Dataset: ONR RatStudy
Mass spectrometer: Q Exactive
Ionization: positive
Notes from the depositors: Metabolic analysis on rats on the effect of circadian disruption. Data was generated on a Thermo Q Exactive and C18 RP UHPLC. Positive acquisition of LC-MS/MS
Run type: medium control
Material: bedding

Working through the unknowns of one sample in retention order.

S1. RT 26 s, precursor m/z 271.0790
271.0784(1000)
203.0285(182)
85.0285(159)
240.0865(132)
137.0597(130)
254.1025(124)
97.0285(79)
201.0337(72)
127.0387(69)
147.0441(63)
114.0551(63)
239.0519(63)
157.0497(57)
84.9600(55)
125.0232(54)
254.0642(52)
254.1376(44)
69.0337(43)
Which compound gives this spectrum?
Neutral losses: CH4O to 239.0519. Fragments with one fitting formula: 114.0551 C5H8NO2+, 85.0285 C4H5O2+, 69.0337 C4H5O+. No confident formula. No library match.

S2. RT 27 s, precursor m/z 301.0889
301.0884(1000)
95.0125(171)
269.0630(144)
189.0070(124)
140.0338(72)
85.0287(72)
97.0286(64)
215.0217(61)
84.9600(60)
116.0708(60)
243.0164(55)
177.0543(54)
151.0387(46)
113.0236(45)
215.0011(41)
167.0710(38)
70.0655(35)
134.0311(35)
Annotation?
Neutral losses: CH4O to 269.0630. Fragments with one fitting formula: 140.0338 C6H6NO3+, 113.0236 C5H5O3+, 97.0286 C5H5O2+, 95.0125 C5H3O2+, 85.0287 C4H5O2+, 70.0655 C4H8N+. Often a marker: 70.0655 (proline immonium); isomers are possible. No confident formula. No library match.

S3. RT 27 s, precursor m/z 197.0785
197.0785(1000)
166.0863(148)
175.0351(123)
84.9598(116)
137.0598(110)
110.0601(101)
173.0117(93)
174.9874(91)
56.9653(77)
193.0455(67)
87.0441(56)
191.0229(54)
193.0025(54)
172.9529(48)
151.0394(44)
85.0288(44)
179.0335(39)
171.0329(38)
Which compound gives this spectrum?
Ion formula C8H14NaO4+; adduct and structure open. Another ion of the same compound would help confirm this.

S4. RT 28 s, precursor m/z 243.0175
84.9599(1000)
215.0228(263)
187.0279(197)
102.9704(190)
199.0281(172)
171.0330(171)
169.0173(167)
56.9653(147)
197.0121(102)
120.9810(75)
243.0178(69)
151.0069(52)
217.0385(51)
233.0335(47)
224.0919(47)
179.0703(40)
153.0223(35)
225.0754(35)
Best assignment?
Probably not a sample metabolite as such: calcium adduct ion, CaC8H11O6+.

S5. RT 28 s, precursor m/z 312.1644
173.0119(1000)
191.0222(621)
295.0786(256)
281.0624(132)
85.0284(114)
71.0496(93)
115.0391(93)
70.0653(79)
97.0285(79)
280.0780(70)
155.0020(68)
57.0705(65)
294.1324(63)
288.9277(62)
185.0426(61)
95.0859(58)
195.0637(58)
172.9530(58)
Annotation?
Fragments with one fitting formula: 115.0391 C5H7O3+, 95.0859 C7H11+, 85.0284 C4H5O2+, 71.0496 C4H7O+, 70.0653 C4H8N+, 57.0705 C4H9+. No confident formula. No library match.

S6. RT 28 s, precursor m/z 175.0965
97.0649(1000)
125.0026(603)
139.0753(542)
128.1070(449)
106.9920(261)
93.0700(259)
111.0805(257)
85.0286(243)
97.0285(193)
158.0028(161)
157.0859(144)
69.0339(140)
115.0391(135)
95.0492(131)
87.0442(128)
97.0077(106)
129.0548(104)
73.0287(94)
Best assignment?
Likely formula C8H14O4 ([M+H]+, ion C8H15O4+).
Fragment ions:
m/z 69.0339 C4H5O+ loss of C4H10O3
m/z 73.0287 C3H5O2+ loss of C5H10O2
m/z 85.0286 C4H5O2+ loss of C4H10O2
m/z 87.0442 C4H7O2+ loss of C4H8O2
m/z 93.0700 C7H9+ loss of CH6O4
m/z 95.0492 C6H7O+ loss of C2H8O3
m/z 97.0285 C5H5O2+ loss of C3H10O2
m/z 97.0649 C6H9O+ loss of C2H6O3
m/z 111.0805 C7H11O+ loss of CH2O2 + H2O
m/z 115.0391 C5H7O3+ loss of C3H8O
m/z 129.0548 C6H9O3+ loss of C2H6O
m/z 139.0753 C8H11O2+ loss of 2 H2O
m/z 157.0859 C8H13O3+ loss of H2O

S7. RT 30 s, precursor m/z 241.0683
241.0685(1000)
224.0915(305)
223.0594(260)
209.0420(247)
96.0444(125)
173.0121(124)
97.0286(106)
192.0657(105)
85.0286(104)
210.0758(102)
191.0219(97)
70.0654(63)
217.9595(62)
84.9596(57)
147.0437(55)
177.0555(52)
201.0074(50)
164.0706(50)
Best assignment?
Neutral losses: CH4O to 209.0420. Fragments with one fitting formula: 97.0286 C5H5O2+, 85.0286 C4H5O2+, 70.0654 C4H8N+. Often a marker: 70.0654 (proline immonium); isomers are possible. No confident formula. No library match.

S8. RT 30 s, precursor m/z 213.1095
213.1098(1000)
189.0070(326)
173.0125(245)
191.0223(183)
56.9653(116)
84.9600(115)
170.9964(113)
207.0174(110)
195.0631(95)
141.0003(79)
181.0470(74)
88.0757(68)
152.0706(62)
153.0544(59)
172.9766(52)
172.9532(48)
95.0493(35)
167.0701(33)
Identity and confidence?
Fragments with one fitting formula: 88.0757 C4H10NO+. No confident formula. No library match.

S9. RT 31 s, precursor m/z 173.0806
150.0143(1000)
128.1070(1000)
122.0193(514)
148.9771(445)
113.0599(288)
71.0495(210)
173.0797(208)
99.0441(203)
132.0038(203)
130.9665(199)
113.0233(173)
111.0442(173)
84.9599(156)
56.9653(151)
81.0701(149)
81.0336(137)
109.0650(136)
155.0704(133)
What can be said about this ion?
Best ion formula, uncertain: C7H10N4Na+. Possibly formed in the source. Some main peaks are unassigned, so the spectrum may be mixed.

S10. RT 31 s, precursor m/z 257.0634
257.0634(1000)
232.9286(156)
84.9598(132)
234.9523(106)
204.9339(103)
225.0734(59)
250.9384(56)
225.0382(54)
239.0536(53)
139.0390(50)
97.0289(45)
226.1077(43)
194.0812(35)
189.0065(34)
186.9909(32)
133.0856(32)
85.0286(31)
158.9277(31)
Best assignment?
Neutral losses: H2O to 239.0536, CH4O to 225.0382. Fragments with one fitting formula: 97.0289 C5H5O2+, 85.0286 C4H5O2+. No confident formula. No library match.

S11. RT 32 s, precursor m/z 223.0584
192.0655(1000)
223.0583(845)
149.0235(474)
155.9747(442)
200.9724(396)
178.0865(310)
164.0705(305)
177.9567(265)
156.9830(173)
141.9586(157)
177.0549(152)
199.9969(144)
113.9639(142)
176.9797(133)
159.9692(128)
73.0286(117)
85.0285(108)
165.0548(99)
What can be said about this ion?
Fragments with one fitting formula: 85.0285 C4H5O2+, 73.0286 C3H5O2+. No confident formula. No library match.

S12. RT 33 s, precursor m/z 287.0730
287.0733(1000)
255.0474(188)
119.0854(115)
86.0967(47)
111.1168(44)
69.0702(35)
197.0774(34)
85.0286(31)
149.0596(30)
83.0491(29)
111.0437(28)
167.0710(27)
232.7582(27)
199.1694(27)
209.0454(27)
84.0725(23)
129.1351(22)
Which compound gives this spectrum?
Neutral losses: CH4O to 255.0474. Fragments with one fitting formula: 119.0854 C9H11+, 86.0967 C5H12N+, 85.0286 C4H5O2+, 69.0702 C5H9+. Often a marker: 86.0967 (leucine or isoleucine immonium); isomers are possible. No confident formula. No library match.

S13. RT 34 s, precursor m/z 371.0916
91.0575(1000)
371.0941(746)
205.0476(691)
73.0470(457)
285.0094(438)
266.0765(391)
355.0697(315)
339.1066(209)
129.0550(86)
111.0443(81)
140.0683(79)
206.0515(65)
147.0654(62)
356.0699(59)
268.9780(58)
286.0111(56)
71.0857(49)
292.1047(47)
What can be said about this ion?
Fragments with one fitting formula: 129.0550 C6H9O3+, 111.0443 C6H7O2+. No confident formula. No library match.

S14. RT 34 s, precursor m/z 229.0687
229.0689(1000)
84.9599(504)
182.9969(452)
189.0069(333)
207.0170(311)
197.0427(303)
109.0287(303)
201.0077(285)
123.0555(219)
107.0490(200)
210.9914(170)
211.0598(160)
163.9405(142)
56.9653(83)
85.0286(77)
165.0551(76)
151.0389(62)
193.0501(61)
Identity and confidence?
Best ion formula, uncertain: C8H14NaO6+. This spectrum alone may not be enough to confirm it.

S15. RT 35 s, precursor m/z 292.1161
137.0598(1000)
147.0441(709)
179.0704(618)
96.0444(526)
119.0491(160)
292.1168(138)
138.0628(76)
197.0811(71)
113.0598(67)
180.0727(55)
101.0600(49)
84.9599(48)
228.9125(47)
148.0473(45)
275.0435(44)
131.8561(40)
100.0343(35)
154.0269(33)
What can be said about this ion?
Best ion formula, uncertain: C15H18NO5+.
Fragment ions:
m/z 96.0444 C5H6NO+ loss of C10H12O4
m/z 101.0600 C5H9O2+ loss of C10H9NO3
m/z 113.0598 C6H9O2+ loss of C9H9NO3
m/z 119.0491 C8H7O+ loss of C7H11NO4
m/z 137.0598 C8H9O2+ loss of C7H9NO3
m/z 147.0441 C9H7O2+ loss of C6H11NO3
m/z 179.0704 C10H11O3+ loss of C5H7NO2
m/z 197.0811 C10H13O4+ loss of C5H5NO
m/z 292.1168 C15H18NO5+ (precursor)
